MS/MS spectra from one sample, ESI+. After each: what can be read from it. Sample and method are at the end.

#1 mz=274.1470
67.0546|285 C5H7+
69.0703|159 C5H9+
76.0395|540 C2H6NO2+
81.0701|300 C6H9+
93.0699|160 C7H9+
105.0711|211 C8H9+
107.0857|130 C8H11+
109.1013|140 C8H13+
121.0650|588 C8H9O+
123.1171|137 C9H15+
130.0501|314 C5H8NO3+
133.1014|463 C10H13+
149.0598|999 C9H9O2+
151.1119|287 C10H15O+
163.0413|127 C6H11O3S+
180.1384|428 C11H18NO+
226.1437|458 C12H20NO3+
229.0898|122 C11H17O3S+
Ion C13H24NO3S+, likely [M+H]+ of C13H23NO3S; structure open. (p = 0.72). Elutes at 3.5 min.
Candidates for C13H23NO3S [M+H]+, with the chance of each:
- CSCCCCCCCC=CC(=O)NCC(=O)O (in silico): 0.15
- none of these: 0.85

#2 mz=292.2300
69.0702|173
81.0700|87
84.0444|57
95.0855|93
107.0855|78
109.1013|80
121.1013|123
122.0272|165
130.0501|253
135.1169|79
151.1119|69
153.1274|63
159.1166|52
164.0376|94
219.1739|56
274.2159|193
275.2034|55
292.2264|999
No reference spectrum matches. No formula scored well. Neutral losses: NH3 to 275.2034. Fragments with one fitting formula: 84.0444 C4H6NO+, 81.0700 C6H9+, 69.0702 C5H9+. Commonly read as 84.0444 (glutamate or glutamine fragment), though other structures fit. Elutes at 3.4 min.

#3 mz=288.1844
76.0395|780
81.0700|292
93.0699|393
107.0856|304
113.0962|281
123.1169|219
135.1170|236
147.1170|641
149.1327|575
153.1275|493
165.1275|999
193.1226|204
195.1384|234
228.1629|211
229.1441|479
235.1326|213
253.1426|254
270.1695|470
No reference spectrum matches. No formula scored well. Neutral losses: C2H4O2 to 228.1629. Fragments with one fitting formula: 149.1327 C11H17+, 135.1170 C10H15+, 123.1169 C9H15+, 107.0856 C8H11+, 93.0699 C7H9+, 81.0700 C6H9+, 76.0395 C2H6NO2+. Elutes at 3.2 min.

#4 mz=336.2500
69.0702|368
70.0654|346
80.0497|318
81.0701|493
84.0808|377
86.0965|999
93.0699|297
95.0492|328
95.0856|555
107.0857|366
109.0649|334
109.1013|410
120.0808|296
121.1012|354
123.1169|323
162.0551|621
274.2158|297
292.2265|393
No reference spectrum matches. No formula scored well. Fragments with one fitting formula: 123.1169 C9H15+, 120.0808 C8H10N+, 109.1013 C8H13+, 107.0857 C8H11+, 95.0856 C7H11+, 93.0699 C7H9+, 86.0965 C5H12N+, 84.0808 C5H10N+, 81.0701 C6H9+, 80.0497 C5H6N+, 70.0654 C4H8N+, 69.0702 C5H9+. Commonly read as 120.0808 (phenylalanine immonium), 86.0965 (leucine or isoleucine immonium), 84.0808 (lysine or pipecolate immonium), though other structures fit. Elutes at 3.3 min.

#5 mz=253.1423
69.0701|160 C5H9+
81.0700|302 C6H9+
93.0698|229 C7H9+
95.0855|453 C7H11+
105.0699|208 C8H9+
107.0856|284 C8H11+
109.1013|375 C8H13+
119.0857|145 C9H11+
121.0651|151 C8H9O+
121.1013|242
123.1169|304 C9H15+
147.1170|750 C11H15+
165.1275|999 C11H17O+
181.0861|192 C10H13O3+
193.1225|159 C12H17O2+
211.0755|980
212.0787|201
217.1223|152 C14H17O2+
Tentative composition C14H21O4+. Another ion of the same compound would help confirm this. (p = 0.54). Elutes at 3.4 min.

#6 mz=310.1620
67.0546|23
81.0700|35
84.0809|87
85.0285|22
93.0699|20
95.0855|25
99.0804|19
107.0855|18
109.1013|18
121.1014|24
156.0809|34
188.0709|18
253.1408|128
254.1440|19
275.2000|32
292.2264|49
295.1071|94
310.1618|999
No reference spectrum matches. No formula scored well. Fragments with one fitting formula: 156.0809 C11H10N+, 109.1013 C8H13+, 107.0855 C8H11+, 95.0855 C7H11+, 93.0699 C7H9+, 85.0285 C4H5O2+, 84.0809 C5H10N+, 81.0700 C6H9+, 67.0546 C5H7+. Commonly read as 84.0809 (lysine or pipecolate immonium), though other structures fit. Elutes at 3.3 min.

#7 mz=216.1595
57.0704|219 C4H9+
69.0702|148 C5H9+
72.0811|247 C4H10N+
76.0402|108 C2H6NO2+
81.0701|178 C6H9+
85.0650|148 C5H9O+
86.0965|999 C5H12N+
95.0855|131 C7H11+
107.0867|110 C8H11+
109.1014|101 C8H13+
118.0861|105 C5H12NO2+
132.1021|633 C6H14NO2+
135.1170|98 C10H15+
137.1327|108 C10H17+
145.1031|124
153.1274|152 C10H17O+
176.1073|101
202.1230|475
Ion C11H22NO3+, likely [M+H]+ of C11H21NO3; structure open. Class: Carboxylic acids and derivatives. A better scan would help confirm this. (p = 0.93). Elutes at 3.4 min.

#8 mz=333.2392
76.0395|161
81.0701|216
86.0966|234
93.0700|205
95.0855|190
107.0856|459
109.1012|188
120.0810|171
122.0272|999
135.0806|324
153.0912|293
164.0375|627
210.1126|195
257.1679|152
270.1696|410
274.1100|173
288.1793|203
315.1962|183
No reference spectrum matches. No formula scored well. Fragments with one fitting formula: 120.0810 C8H10N+, 109.1012 C8H13+, 107.0856 C8H11+, 95.0855 C7H11+, 93.0700 C7H9+, 86.0966 C5H12N+, 81.0701 C6H9+, 76.0395 C2H6NO2+. Commonly read as 120.0810 (phenylalanine immonium), 86.0966 (leucine or isoleucine immonium), though other structures fit. Elutes at 3.3 min.

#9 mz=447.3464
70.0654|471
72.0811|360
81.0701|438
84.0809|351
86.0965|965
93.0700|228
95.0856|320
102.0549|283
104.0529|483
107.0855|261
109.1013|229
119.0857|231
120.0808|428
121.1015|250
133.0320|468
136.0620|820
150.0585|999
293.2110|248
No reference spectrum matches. No formula scored well. Fragments with one fitting formula: 120.0808 C8H10N+, 119.0857 C9H11+, 109.1013 C8H13+, 107.0855 C8H11+, 102.0549 C4H8NO2+, 95.0856 C7H11+, 93.0700 C7H9+, 86.0965 C5H12N+, 84.0809 C5H10N+, 81.0701 C6H9+, 72.0811 C4H10N+, 70.0654 C4H8N+. Commonly read as 120.0808 (phenylalanine immonium), 86.0965 (leucine or isoleucine immonium), 84.0809 (lysine or pipecolate immonium), though other structures fit. Elutes at 3.4 min.

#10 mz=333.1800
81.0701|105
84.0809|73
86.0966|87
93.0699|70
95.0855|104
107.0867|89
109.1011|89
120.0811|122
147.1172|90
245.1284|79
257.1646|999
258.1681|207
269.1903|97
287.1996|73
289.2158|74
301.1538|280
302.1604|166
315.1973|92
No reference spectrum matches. Candidate ion formulas, none certain: C18H25N2O4+ (84% of fragment height). Neutral losses: CH4O to 301.1538. Fragments with one fitting formula: 147.1172 C11H15+, 120.0811 C8H10N+, 109.1011 C8H13+, 107.0867 C8H11+, 95.0855 C7H11+, 93.0699 C7H9+, 86.0966 C5H12N+, 84.0809 C5H10N+, 81.0701 C6H9+. Elutes at 3.4 min.

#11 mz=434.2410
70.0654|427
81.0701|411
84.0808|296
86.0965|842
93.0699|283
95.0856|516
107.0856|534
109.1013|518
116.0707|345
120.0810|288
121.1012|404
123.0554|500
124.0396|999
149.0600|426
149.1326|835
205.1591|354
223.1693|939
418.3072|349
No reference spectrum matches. No formula scored well. Fragments with one fitting formula: 149.1326 C11H17+, 120.0810 C8H10N+, 116.0707 C5H10NO2+, 109.1013 C8H13+, 107.0856 C8H11+, 95.0856 C7H11+, 93.0699 C7H9+, 86.0965 C5H12N+, 84.0808 C5H10N+, 81.0701 C6H9+, 70.0654 C4H8N+. Commonly read as 120.0810 (phenylalanine immonium), 86.0965 (leucine or isoleucine immonium), 84.0808 (lysine or pipecolate immonium), though other structures fit. Elutes at 3.3 min.

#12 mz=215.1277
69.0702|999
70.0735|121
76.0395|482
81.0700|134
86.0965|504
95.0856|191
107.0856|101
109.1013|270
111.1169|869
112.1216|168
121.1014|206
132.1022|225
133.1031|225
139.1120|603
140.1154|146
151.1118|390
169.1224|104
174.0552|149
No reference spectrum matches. No formula scored well. Neutral losses: CH2O2 to 169.1224, CH2O2 + H2O to 151.1118, C6H10O4 to 69.0702. Fragments with one fitting formula: 111.1169 C8H15+, 109.1013 C8H13+, 107.0856 C8H11+, 95.0856 C7H11+, 86.0965 C5H12N+, 81.0700 C6H9+, 69.0702 C5H9+. Commonly read as 86.0965 (leucine or isoleucine immonium), though other structures fit. Elutes at 3.4 min.

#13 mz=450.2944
70.0654|99 C4H8N+
72.0810|81 C4H10N+
81.0701|84 C6H9+
84.0808|64 C5H10N+
86.0965|254 C5H12N+
95.0605|108 C5H7N2+
95.0855|67 C7H11+
99.0807|59 C6H11O+
109.1013|51 C8H13+
110.0714|795 C5H8N3+
112.0871|61 C5H10N3+
120.0823|61
136.0621|62
139.0504|42 C6H7N2O2+
156.0768|506 C6H10N3O2+
404.2908|230 C23H38N3O3+
405.2958|62
450.2960|999 precursor
Tentative composition C24H40N3O5+. (p = 0.58). Elutes at 3.3 min.

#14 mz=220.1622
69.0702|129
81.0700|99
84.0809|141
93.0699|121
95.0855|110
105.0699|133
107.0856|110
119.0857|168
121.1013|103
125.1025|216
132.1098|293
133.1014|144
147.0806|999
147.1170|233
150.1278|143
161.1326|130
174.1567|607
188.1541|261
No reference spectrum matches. No formula scored well. Neutral losses: CH2O2 to 174.1567. Elutes at 3.4 min.

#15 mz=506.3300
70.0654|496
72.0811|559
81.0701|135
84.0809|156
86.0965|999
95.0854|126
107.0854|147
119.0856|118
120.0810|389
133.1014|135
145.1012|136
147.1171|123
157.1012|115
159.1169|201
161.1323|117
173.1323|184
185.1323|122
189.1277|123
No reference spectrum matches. Candidate ion formulas, none certain: C25H48NO9+ (96% of fragment height). Fragments with one fitting formula: 161.1323 C12H17+, 159.1169 C12H15+, 157.1012 C12H13+, 147.1171 C11H15+, 145.1012 C11H13+, 133.1014 C10H13+, 120.0810 C8H10N+, 119.0856 C9H11+, 107.0854 C8H11+, 95.0854 C7H11+, 86.0965 C5H12N+, 84.0809 C5H10N+, 81.0701 C6H9+, 72.0811 C4H10N+, 70.0654 C4H8N+. Commonly read as 120.0810 (phenylalanine immonium), 86.0965 (leucine or isoleucine immonium), 84.0809 (lysine or pipecolate immonium), though other structures fit. Elutes at 3.4 min.

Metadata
Organism or sample type: Mus musculus
Acquired on: Q Exactive
Treatment: intermittent hypoxia and hypercapnia
Time: age 10 weeks
Health: obstructive sleep apnea model
Method: RPLC positive mode Q Exactive
Medium: high-fat diet
Genotype: Ldlr knockout
Material: feces
Study: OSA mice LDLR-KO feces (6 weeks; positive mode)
